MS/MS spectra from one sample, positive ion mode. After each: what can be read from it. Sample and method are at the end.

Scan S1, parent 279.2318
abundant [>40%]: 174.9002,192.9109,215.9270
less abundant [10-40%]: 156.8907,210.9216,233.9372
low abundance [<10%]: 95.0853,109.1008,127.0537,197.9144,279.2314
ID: The ion is C18H31O2+. This scan alone may not settle the call. Some main peaks are unassigned, so the spectrum may be mixed. Retention time: 6.3 min.

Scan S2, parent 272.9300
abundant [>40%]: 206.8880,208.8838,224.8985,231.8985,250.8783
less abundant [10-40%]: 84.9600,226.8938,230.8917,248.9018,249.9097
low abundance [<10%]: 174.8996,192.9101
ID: Reads as inorganic or metal-containing ion. Retention time: 12.2 min.

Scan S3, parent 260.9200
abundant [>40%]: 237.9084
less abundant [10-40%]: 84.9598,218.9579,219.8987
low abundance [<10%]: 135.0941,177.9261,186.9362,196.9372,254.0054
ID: Reads as inorganic or metal-containing ion. Retention time: 4.0 min.

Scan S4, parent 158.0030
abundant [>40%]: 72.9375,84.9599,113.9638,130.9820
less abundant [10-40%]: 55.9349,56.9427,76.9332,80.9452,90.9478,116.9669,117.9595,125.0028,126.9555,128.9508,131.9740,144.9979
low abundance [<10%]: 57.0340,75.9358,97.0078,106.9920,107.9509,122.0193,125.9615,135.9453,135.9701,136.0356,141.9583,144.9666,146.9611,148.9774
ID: Reads as inorganic or metal-containing ion. Retention time: 0.3 min.

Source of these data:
Acquired on: Q Exactive
Sample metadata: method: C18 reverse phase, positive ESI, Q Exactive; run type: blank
Title: ABX 3D Mouse Plates 17-21
Tags: Antibiotics, mouse models
MassIVE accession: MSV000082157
